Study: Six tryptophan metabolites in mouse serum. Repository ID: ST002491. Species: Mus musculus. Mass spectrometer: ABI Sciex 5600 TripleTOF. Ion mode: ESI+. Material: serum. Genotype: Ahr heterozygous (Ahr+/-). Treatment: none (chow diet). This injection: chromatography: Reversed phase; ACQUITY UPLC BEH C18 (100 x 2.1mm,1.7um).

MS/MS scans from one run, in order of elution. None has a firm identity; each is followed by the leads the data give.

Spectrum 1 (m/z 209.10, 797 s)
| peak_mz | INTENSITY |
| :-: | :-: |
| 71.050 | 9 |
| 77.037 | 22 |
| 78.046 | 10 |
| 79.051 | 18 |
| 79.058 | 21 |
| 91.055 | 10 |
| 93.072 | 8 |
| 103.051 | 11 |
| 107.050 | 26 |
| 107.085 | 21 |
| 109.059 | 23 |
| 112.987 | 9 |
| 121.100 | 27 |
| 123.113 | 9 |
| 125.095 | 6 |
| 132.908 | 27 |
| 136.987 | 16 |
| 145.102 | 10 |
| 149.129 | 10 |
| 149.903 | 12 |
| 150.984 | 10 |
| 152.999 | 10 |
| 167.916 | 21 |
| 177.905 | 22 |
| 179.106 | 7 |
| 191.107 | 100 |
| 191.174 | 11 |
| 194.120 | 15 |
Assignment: Likely inorganic or metal-containing ion. This scan alone may not settle the call. Confidence 0.78.

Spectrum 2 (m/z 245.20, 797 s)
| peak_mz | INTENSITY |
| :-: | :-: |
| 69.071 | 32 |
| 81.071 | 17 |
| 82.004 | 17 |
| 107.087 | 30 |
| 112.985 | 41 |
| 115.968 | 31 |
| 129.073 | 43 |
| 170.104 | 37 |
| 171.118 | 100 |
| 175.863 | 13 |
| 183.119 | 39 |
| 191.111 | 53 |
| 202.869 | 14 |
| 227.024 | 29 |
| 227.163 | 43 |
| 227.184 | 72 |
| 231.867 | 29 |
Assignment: Likely inorganic or metal-containing ion. This scan alone may not settle the call. Confidence 0.78.

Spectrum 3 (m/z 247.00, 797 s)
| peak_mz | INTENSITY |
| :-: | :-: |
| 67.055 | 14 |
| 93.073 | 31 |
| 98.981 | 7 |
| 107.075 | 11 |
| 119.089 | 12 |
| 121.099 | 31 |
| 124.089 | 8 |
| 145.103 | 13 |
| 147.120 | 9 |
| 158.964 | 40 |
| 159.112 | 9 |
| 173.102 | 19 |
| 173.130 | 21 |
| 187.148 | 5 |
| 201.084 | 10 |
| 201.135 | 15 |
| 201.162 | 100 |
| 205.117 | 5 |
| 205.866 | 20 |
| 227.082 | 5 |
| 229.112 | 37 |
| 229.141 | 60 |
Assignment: Likely inorganic or metal-containing ion. This scan alone may not settle the call. Confidence 0.78.

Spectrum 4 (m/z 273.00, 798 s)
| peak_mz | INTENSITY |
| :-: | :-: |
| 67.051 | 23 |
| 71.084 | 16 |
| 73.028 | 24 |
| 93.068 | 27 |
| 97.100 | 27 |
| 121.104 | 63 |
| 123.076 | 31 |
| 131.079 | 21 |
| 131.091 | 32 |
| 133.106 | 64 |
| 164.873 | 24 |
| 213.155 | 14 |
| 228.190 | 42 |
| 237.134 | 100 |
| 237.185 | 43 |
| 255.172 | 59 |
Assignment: Likely inorganic or metal-containing ion. This scan alone may not settle the call. Confidence 0.78.

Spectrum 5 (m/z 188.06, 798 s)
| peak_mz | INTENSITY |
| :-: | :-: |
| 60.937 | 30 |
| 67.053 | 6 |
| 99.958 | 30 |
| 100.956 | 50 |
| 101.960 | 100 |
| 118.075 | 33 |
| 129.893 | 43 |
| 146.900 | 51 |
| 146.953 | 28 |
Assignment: Likely inorganic or metal-containing ion. Confidence 0.80.

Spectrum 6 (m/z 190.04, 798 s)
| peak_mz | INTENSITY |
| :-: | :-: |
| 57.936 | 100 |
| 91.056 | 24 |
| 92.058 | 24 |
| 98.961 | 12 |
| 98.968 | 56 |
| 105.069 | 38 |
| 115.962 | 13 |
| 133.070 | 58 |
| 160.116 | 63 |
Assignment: Likely inorganic or metal-containing ion. This scan alone may not settle the call. Confidence 0.78.

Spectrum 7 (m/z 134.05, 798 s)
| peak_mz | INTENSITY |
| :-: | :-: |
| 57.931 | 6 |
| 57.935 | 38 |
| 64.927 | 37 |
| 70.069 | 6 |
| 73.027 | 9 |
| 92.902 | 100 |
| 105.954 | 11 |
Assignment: Likely inorganic or metal-containing ion. Confidence 0.80.

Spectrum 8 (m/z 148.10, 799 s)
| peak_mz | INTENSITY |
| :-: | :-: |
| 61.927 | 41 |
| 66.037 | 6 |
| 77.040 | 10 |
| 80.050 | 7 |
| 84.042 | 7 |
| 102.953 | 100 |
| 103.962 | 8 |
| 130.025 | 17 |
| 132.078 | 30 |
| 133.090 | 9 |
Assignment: Likely inorganic or metal-containing ion. This scan alone may not settle the call. Confidence 0.78.

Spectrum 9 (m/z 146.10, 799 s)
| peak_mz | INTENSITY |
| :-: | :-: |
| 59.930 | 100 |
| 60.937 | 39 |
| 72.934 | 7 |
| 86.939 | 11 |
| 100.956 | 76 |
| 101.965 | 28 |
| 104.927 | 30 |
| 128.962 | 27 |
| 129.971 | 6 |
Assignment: Likely inorganic or metal-containing ion. Confidence 0.80.

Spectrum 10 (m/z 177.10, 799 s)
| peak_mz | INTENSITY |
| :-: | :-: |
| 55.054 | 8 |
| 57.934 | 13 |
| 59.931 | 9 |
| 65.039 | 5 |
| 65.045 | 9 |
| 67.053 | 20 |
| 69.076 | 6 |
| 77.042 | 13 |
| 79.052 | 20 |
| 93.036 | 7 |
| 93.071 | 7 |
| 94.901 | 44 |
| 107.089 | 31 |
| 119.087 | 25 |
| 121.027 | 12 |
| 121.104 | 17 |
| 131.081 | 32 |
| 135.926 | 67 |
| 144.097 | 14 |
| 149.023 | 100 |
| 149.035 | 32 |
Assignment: Fragments with one fitting formula: 55.054 C4H7+.

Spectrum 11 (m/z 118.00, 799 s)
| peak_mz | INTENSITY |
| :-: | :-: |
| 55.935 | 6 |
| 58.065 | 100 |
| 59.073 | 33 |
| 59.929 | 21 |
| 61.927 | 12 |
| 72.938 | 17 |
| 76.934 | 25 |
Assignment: Likely inorganic or metal-containing ion. This scan alone may not settle the call. Confidence 0.78.

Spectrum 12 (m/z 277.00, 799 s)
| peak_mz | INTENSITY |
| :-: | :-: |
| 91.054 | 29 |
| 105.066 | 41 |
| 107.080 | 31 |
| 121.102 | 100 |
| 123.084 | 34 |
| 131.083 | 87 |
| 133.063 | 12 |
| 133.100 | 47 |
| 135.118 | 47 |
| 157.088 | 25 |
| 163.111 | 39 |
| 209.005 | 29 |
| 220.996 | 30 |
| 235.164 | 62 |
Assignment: Not annotated.

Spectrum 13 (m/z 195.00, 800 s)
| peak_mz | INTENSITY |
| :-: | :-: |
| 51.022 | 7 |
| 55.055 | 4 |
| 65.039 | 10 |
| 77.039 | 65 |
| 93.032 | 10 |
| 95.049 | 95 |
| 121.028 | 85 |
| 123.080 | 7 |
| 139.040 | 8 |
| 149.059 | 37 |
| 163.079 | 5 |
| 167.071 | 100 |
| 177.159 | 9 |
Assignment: Not annotated.

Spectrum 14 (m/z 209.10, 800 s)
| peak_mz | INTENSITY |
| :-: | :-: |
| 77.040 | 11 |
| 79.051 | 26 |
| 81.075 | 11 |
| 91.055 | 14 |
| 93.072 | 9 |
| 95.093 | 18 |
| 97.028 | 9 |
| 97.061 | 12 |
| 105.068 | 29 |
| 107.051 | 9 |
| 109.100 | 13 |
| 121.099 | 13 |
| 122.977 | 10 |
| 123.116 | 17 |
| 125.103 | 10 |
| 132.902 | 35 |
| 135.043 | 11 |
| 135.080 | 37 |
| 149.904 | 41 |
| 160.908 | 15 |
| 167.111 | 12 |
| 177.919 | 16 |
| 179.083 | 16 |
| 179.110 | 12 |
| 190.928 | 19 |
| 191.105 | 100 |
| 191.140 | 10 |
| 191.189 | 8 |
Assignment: Likely inorganic or metal-containing ion. This scan alone may not settle the call. Confidence 0.78.

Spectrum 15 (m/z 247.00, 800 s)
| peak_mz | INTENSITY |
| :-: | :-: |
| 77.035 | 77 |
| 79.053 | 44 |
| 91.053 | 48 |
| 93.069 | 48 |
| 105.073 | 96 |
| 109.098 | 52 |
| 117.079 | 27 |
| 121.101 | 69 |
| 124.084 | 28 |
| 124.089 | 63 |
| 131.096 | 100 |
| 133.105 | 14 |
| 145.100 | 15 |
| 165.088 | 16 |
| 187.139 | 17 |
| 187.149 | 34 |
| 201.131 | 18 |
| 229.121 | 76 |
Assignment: Likely inorganic or metal-containing ion. This scan alone may not settle the call. Confidence 0.78.

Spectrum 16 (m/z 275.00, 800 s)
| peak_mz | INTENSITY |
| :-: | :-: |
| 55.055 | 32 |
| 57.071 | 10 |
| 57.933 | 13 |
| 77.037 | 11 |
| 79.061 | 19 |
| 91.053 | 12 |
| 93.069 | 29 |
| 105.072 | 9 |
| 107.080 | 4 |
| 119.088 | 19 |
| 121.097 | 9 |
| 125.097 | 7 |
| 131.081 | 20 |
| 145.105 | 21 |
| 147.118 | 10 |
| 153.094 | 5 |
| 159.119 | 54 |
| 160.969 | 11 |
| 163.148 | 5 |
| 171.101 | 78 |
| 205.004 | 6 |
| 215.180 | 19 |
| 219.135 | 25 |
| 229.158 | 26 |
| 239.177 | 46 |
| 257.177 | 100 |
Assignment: Unassigned.

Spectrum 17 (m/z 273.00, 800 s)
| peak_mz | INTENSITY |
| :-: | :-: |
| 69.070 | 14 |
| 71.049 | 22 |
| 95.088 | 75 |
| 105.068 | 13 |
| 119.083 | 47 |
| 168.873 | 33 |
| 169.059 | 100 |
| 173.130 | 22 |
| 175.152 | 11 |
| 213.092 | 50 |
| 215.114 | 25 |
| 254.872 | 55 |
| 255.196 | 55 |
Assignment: Likely inorganic or metal-containing ion. This scan alone may not settle the call. Confidence 0.78.

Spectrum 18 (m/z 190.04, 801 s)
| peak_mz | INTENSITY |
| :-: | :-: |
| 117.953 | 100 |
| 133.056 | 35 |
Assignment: Likely inorganic or metal-containing ion. This scan alone may not settle the call. Confidence 0.78.

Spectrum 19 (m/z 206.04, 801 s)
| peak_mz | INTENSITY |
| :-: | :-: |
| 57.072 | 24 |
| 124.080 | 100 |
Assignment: Likely inorganic or metal-containing ion. This scan alone may not settle the call. Confidence 0.78.
